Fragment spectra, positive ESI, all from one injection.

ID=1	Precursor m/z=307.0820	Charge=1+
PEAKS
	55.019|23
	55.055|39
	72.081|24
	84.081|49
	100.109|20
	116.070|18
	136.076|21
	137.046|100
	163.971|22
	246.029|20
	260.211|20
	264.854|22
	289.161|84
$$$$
By mass alone: 116.070 C5H10NO2+, 84.081 C5H10N+, 72.081 C4H10N+, 55.055 C4H7+, 55.019 C3H3O+. Commonly read as 84.081 (lysine or pipecolate immonium), though other structures fit. No formula scored well. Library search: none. Retention 3.2 min.

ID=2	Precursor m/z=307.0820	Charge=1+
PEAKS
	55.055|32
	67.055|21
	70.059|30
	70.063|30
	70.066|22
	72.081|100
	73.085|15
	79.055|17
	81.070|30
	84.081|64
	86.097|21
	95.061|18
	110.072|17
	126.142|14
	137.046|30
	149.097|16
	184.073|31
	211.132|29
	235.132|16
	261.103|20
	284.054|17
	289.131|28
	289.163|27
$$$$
By mass alone: 95.061 C5H7N2+, 86.097 C5H12N+, 84.081 C5H10N+, 81.070 C6H9+, 79.055 C6H7+, 72.081 C4H10N+, 70.066 C4H8N+, 67.055 C5H7+, 55.055 C4H7+. Commonly read as 84.081 (lysine or pipecolate immonium), 70.066 (proline immonium), though other structures fit. No formula scored well. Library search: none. Retention 3.3 min.

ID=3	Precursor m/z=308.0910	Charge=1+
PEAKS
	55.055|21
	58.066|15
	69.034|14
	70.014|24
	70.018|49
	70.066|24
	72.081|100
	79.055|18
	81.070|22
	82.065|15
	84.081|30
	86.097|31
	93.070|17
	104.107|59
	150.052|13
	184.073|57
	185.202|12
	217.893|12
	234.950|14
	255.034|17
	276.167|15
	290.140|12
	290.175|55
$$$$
By mass alone: 104.107 C5H14NO+, 93.070 C7H9+, 86.097 C5H12N+, 84.081 C5H10N+, 82.065 C5H8N+, 81.070 C6H9+, 79.055 C6H7+, 72.081 C4H10N+, 70.066 C4H8N+, 58.066 C3H8N+, 55.055 C4H7+. Commonly read as 104.107 (choline), 84.081 (lysine or pipecolate immonium), 70.066 (proline immonium), though other structures fit. Candidate ion formulas, none certain: C18H14NO4+ (score 0.38, explains 71%). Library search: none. Retention 3.3 min.

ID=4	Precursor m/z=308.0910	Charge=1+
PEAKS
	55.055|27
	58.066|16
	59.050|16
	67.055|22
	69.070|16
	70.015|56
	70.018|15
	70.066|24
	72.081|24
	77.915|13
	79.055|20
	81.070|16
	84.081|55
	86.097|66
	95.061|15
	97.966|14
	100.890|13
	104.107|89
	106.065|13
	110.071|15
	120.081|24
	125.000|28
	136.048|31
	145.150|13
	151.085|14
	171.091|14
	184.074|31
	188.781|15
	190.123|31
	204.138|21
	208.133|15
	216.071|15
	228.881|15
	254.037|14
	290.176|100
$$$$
By mass alone: 120.081 C8H10N+, 104.107 C5H14NO+, 95.061 C5H7N2+, 86.097 C5H12N+, 84.081 C5H10N+, 81.070 C6H9+, 79.055 C6H7+, 72.081 C4H10N+, 70.066 C4H8N+, 69.070 C5H9+, 67.055 C5H7+, 59.050 C3H7O+, 58.066 C3H8N+, 55.055 C4H7+. Commonly read as 120.081 (phenylalanine immonium), 104.107 (choline), 84.081 (lysine or pipecolate immonium), though other structures fit. No formula scored well. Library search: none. Retention 3.2 min.

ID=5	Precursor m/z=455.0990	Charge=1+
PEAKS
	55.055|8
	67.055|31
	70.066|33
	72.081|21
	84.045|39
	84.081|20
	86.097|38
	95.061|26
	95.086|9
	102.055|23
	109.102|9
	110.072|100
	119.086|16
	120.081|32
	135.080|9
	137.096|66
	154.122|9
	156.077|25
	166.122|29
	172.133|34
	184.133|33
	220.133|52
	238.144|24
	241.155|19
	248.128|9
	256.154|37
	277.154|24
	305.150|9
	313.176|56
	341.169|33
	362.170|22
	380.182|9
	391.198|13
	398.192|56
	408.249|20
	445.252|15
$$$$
By mass alone: 119.086 C9H11+, 109.102 C8H13+, 102.055 C4H8NO2+, 95.086 C7H11+, 95.061 C5H7N2+, 86.097 C5H12N+, 84.081 C5H10N+, 84.045 C4H6NO+, 72.081 C4H10N+, 70.066 C4H8N+, 67.055 C5H7+, 55.055 C4H7+. Commonly read as 86.097 (leucine or isoleucine immonium), 84.081 (lysine or pipecolate immonium), 84.045 (glutamate or glutamine fragment), though other structures fit. No formula scored well. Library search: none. Retention 3.3 min.

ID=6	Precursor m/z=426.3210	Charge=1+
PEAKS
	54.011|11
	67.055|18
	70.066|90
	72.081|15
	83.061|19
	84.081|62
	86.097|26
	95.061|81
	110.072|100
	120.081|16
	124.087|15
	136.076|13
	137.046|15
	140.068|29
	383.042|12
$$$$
By mass alone: 95.061 C5H7N2+, 86.097 C5H12N+, 84.081 C5H10N+, 83.061 C4H7N2+, 72.081 C4H10N+, 70.066 C4H8N+, 67.055 C5H7+. Commonly read as 86.097 (leucine or isoleucine immonium), 84.081 (lysine or pipecolate immonium), 70.066 (proline immonium), though other structures fit. Candidate ion formulas, none certain: C25H40N5O+ (score 0.14, explains 96%). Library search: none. Retention 3.2 min.

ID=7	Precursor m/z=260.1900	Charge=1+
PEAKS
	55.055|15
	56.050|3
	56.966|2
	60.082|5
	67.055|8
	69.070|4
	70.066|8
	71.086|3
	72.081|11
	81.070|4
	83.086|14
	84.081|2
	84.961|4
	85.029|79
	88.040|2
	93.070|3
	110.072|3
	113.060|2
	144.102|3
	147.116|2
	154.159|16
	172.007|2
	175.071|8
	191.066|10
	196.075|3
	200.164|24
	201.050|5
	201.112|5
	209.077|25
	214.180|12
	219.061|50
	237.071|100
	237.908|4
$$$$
By mass alone: 154.159 C10H20N+, 83.086 C6H11+, 72.081 C4H10N+, 70.066 C4H8N+, 67.055 C5H7+, 55.055 C4H7+. No formula scored well. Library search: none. Retention 3.3 min.

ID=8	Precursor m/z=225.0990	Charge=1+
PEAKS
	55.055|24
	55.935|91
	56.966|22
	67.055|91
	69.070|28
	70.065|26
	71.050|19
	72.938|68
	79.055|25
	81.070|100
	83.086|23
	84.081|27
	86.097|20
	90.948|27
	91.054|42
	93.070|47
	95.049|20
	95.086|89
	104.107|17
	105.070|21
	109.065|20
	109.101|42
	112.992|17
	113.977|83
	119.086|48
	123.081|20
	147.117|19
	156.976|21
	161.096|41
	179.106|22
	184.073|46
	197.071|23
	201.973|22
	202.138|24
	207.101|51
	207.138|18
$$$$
Losses from the precursor: C2H8NO4P to 84.081. By mass alone: 109.101 C8H13+, 104.107 C5H14NO+, 95.086 C7H11+, 93.070 C7H9+, 91.054 C7H7+, 86.097 C5H12N+, 84.081 C5H10N+, 83.086 C6H11+, 81.070 C6H9+, 79.055 C6H7+, 70.065 C4H8N+, 69.070 C5H9+, 67.055 C5H7+, 55.055 C4H7+. Commonly read as 104.107 (choline), 91.054 (benzyl or tropylium), 84.081 (lysine or pipecolate immonium), though other structures fit. No formula scored well. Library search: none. Retention 3.3 min.

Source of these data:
Organism or sample type: Papio
Instrument: Q Exactive
Preparation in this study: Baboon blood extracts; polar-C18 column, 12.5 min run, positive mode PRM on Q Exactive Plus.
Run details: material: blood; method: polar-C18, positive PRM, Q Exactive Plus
Study: Massive UTEP BB Pos PRM 04192019
